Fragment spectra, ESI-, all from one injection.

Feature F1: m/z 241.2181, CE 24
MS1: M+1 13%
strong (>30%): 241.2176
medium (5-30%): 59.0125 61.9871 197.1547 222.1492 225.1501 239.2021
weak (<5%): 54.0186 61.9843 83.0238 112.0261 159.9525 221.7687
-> Not annotated. RT = 14.0 min

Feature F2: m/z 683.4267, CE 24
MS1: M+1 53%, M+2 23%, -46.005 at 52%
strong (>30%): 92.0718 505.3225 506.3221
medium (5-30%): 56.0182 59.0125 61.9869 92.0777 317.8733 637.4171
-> Not annotated. RT = 14.1 min

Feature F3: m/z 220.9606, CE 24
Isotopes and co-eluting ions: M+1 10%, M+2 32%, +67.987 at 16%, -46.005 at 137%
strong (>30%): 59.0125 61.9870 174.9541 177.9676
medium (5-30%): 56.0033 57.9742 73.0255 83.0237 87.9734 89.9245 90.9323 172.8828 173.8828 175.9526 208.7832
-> Reads as inorganic or metal-containing ion. (p = 0.80). RT = 14.1 min

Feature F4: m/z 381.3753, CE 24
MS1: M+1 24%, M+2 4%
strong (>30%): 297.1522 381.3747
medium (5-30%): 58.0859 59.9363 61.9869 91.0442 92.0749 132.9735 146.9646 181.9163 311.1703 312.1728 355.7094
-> Ion formula probably C25H49O2-. Much of the strong signal is not assigned to this ion. RT = 14.1 min

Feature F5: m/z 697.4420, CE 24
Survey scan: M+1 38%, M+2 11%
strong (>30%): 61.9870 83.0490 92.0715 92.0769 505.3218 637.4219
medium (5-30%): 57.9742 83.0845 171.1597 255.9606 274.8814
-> Neutral losses: C2H4O2 to 637.4219. RT = 14.1 min

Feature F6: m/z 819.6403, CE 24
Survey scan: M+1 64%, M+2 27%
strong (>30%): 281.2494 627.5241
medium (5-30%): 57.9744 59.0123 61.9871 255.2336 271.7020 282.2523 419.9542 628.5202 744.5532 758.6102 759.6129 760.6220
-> Likely the lipid PC O-36:1 (C44H88NO7P, [M+HCOO]-). What was isolated is the M+1 isotope of that ion. (p = 0.71). RT = 14.2 min

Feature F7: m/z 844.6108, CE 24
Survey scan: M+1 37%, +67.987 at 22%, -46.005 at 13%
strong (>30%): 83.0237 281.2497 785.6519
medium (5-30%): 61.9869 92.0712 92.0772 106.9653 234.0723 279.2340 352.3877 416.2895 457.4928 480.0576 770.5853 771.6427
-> The ion is C46H87NO10P-. RT = 14.2 min

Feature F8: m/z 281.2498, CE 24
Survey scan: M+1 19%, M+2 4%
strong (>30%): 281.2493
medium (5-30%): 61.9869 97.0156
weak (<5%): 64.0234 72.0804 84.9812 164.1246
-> Ion formula probably C18H33O2-. A better scan would help confirm this. RT = 14.2 min

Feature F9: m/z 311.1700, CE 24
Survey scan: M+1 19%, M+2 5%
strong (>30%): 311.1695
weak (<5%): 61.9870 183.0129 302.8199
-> The ion is C17H27O3S-. A better scan would help confirm this. (p = 0.96). RT = 14.2 min.
Fragment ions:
- 311.1695 precursor
- 183.0129 C8H7O3S-

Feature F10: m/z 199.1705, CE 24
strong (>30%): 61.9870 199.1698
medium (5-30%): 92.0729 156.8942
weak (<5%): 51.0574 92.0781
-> Reads as inorganic or metal-containing ion. (p = 0.80) The spectrum may be mixed. RT = 14.2 min

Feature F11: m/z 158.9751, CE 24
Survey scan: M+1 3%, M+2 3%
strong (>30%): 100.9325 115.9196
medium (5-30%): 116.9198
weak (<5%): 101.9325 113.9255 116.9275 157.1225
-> Reads as inorganic or metal-containing ion. (p = 0.80). RT = 14.2 min

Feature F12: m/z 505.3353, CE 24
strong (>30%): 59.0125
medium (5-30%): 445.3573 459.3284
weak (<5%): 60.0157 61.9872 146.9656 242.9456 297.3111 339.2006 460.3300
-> Not annotated. The spectrum may be mixed. RT = 14.2 min

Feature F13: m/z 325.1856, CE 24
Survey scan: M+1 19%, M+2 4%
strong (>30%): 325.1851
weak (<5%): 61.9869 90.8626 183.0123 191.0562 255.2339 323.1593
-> The ion is C18H29O3S-. RT = 14.3 min

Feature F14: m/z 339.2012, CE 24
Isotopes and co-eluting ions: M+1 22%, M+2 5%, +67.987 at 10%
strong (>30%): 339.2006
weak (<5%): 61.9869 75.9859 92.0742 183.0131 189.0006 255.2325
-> Ion formula probably C19H31O3S-. RT = 14.3 min

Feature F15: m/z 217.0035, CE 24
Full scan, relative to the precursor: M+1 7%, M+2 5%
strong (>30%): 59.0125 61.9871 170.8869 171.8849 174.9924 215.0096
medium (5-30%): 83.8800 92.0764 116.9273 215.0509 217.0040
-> Neutral losses: C2H2O to 174.9924. RT = 14.3 min

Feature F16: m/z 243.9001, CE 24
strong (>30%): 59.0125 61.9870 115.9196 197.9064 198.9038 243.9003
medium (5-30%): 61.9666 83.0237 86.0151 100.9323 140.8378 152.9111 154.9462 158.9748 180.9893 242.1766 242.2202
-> Reads as inorganic or metal-containing ion. (p = 0.80). RT = 14.3 min

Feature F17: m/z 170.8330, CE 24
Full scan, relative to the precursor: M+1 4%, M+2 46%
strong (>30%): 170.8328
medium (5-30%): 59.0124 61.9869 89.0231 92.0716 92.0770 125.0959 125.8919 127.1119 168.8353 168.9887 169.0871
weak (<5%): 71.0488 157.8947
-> No annotation. RT = 14.3 min

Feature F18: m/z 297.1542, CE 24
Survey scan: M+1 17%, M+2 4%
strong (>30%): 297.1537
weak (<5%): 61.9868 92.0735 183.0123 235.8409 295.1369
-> The ion is C16H25O3S-. A better scan would help confirm this. RT = 14.3 min

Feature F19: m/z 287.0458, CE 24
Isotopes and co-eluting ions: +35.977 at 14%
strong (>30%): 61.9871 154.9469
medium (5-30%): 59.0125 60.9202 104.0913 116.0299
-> Reads as inorganic or metal-containing ion. (p = 0.80). RT = 14.3 min

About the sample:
Organism: Homo sapiens
MS platform: Thermo Q Exactive Orbitrap
Sample metadata: strain: K562; material: cultured cells; genotype: IFITM3 overexpression; chromatography: Reversed phase; ACQUITY UPLC HSS T3 (150 x 2.1mm,1.8um); group: K562 Oe-IFITM3
Project: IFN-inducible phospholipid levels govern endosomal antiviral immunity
